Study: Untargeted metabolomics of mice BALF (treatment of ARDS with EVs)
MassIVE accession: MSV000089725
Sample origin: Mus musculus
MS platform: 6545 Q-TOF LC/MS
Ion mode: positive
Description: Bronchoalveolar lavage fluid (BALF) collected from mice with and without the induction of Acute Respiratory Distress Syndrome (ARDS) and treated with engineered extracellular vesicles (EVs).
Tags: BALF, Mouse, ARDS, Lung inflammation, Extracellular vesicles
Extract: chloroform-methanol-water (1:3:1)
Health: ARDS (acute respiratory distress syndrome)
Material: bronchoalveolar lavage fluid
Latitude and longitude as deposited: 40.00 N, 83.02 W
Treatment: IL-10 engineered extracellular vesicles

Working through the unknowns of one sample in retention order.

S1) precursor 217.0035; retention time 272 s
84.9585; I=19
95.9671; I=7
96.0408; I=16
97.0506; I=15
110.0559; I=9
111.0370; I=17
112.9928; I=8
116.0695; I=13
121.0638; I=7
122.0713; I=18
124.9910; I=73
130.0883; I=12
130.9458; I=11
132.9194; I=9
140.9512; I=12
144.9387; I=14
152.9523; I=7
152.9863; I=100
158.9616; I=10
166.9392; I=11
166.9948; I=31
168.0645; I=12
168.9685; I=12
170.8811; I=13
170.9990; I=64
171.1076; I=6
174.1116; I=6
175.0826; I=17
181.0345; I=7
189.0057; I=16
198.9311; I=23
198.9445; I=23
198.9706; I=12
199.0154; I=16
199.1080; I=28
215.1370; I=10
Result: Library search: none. No formula scored well. Mass differences fit CH2O2 + H2O to 152.9863.

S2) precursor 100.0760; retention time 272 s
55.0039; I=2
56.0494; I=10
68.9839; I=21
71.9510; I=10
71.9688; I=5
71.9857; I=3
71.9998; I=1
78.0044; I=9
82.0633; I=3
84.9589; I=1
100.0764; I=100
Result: Tentative composition C5H10NO+.

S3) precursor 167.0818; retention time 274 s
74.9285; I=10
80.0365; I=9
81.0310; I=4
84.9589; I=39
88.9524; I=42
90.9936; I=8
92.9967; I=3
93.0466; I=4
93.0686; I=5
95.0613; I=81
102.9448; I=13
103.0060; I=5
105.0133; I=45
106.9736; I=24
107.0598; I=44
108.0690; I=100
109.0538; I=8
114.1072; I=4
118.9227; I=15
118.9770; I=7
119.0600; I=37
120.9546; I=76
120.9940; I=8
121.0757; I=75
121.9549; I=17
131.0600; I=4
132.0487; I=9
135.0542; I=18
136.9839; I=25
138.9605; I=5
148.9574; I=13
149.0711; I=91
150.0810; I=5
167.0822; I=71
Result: C8H11N2O2+; most likely C8H10N2O2 as [M+H]+. No structure assigned. Confidence 0.90.
Annotated peaks: 95.0613 = C5H7N2+ | 107.0598 = C6H7N2+ | 119.0600 = C7H7N2+ | 121.0757 = C7H9N2+ | 131.0600 = C8H7N2+ | 149.0711 = C8H9N2O+ | 167.0822 = precursor

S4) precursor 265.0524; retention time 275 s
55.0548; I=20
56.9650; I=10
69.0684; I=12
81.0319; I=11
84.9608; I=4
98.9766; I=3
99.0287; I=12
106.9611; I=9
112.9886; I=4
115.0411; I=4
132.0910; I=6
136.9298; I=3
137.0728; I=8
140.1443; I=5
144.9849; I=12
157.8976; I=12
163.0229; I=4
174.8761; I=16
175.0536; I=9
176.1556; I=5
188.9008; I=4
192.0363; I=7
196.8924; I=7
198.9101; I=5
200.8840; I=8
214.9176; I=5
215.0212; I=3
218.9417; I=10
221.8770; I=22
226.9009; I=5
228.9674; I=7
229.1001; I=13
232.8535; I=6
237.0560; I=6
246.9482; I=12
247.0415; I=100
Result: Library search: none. No formula scored well. Mass differences fit H2O to 247.0415.

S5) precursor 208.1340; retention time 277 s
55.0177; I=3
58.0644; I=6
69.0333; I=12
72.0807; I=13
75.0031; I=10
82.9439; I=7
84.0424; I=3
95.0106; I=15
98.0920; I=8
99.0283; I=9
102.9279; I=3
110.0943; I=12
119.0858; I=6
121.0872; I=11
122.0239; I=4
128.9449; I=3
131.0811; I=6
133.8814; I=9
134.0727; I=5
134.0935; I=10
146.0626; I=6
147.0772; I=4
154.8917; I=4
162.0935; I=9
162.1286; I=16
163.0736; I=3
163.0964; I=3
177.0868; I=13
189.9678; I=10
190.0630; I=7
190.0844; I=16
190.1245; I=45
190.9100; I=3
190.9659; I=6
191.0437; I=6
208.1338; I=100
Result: Ion formula C12H18NO2+; adduct and structure open.

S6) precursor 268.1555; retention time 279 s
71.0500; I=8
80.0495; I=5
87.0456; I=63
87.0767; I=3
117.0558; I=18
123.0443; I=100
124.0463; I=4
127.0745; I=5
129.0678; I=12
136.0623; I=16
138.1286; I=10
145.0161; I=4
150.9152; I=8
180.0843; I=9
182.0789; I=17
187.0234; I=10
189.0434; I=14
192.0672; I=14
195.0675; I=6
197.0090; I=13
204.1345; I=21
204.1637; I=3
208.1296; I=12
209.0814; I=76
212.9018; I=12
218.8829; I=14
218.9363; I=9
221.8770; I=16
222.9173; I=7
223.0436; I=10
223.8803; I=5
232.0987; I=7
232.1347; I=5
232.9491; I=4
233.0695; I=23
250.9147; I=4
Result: C14H22NO4+; most likely C14H21NO4 as [M+H]+. No structure assigned. Confidence 0.80.
Annotated peaks: 71.0500 = C4H7O+ | 80.0495 = C5H6N+ | 87.0456 = C4H7O2+ | 117.0558 = C5H9O3+ | 123.0443 = C7H7O2+ | 127.0745 = C7H11O2+ | 136.0623 = C4H10NO4+ | 138.1286 = C9H16N+ | 195.0675 = C10H11O4+ | 209.0814 = C11H13O4+ | 232.1347 = C14H18NO2+

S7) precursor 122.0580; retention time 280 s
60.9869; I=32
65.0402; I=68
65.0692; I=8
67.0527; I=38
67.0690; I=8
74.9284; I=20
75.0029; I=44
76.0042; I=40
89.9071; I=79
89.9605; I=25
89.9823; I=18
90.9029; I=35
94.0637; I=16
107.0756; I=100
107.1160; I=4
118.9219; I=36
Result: Tentative composition C5H9NNaO+. This ion alone may not settle the call.

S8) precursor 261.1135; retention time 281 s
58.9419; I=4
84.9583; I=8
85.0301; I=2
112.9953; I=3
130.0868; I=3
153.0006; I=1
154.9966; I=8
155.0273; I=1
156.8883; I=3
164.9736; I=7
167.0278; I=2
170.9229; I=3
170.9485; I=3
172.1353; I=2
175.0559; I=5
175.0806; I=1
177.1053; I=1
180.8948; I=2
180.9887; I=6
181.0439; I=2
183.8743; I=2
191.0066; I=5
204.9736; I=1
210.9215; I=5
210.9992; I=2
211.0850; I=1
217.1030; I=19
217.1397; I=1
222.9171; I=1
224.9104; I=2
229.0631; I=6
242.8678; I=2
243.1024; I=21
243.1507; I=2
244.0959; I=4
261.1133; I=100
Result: Tentative composition C15H17O4+.

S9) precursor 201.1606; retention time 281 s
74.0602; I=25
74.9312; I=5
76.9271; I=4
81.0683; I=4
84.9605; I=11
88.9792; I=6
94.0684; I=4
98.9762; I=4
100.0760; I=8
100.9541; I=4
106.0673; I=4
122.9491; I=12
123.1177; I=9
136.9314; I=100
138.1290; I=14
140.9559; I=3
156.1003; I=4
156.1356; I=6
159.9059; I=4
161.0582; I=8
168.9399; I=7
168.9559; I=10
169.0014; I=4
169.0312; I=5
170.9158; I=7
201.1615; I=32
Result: Tentative composition C10H21N2O2+. This scan alone may not settle the call. Some main peaks are unassigned, so the spectrum may be mixed.

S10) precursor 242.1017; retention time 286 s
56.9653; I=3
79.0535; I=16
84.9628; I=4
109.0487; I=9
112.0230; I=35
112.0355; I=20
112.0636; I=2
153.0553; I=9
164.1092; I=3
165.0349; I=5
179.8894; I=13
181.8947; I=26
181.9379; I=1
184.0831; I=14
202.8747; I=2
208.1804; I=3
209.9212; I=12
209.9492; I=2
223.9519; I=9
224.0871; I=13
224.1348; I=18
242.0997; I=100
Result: [M+Na]+ of C9H17NO5; a weak lead is pantothenic acid, CC(C)(CO)C(O)C(=O)NCCC(=O)O or something close to it.

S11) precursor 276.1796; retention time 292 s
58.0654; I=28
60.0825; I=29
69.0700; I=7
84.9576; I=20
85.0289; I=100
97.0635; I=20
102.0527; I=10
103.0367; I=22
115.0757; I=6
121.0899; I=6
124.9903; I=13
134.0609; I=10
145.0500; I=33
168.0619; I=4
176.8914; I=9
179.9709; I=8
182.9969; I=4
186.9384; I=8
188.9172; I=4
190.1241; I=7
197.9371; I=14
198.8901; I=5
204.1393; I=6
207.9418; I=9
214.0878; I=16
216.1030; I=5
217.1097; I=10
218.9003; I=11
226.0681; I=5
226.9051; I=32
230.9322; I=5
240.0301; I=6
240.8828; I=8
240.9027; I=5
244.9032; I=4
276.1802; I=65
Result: Ion formula C13H26NO5+; adduct and structure open. This scan alone may not settle the call.

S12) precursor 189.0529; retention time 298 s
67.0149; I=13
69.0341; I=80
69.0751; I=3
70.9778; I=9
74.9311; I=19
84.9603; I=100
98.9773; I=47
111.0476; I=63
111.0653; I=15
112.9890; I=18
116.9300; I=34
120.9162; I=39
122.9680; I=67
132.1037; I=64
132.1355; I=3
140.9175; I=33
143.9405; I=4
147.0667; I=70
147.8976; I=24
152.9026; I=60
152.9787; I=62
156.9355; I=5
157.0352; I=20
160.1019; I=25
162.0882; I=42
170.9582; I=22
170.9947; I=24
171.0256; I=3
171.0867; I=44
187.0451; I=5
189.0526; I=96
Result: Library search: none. No formula scored well.

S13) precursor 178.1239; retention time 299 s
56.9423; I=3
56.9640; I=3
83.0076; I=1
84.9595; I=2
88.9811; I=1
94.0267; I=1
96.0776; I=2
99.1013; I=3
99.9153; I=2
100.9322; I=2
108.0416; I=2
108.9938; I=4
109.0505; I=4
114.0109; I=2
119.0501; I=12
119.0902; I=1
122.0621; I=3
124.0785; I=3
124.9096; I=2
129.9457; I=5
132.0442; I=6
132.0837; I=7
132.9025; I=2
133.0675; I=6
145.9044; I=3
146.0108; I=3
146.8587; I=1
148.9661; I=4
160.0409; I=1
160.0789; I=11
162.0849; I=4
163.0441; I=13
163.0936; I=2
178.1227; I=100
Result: Tentative composition C11H16NO+. The call may need more than this one scan.

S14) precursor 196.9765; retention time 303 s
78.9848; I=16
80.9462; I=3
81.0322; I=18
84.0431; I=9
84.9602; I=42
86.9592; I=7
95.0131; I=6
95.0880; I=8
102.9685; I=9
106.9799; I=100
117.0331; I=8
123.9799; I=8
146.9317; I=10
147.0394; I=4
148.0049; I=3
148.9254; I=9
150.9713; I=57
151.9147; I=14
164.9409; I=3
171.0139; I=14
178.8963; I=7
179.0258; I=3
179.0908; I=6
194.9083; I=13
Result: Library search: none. No formula scored well. Mass differences fit CH2O2 to 150.9713.

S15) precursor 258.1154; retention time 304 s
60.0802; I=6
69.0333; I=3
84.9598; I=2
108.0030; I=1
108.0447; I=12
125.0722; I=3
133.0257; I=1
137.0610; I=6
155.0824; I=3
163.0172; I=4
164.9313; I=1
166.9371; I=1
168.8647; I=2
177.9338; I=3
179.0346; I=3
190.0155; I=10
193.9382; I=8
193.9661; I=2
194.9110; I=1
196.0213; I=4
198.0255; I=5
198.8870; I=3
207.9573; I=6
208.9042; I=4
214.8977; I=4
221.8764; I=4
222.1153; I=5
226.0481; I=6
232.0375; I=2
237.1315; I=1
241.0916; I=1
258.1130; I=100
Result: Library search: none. No formula scored well.

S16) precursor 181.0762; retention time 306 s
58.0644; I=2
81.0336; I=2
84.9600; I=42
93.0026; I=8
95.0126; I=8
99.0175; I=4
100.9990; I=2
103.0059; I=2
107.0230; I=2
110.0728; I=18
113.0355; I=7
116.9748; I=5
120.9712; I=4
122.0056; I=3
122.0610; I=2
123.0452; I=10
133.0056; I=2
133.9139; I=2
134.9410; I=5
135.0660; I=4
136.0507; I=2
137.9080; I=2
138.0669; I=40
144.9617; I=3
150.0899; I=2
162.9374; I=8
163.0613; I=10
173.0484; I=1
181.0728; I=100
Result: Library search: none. No formula scored well.
